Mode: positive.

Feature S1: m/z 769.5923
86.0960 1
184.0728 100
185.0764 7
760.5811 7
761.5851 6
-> Likely the lipid PC O-36:4 (C44H82NO7P, [M+H]+). The selected precursor is its M+1 isotope peak. (p = 0.82).

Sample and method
Source: Homo sapiens
Instrument: Thermo Q Exactive Orbitrap
Material: prostate cancer cells
Strain: CWR22res
Genotype: THEM6 overexpression
Extract: butanol-methanol 1:1
Sample metadata: condition: CWR22res_T6_OE; chromatography: Reversed phase; Acquity CSH C18 (100 x 2.1mm, 1.7um)
Study: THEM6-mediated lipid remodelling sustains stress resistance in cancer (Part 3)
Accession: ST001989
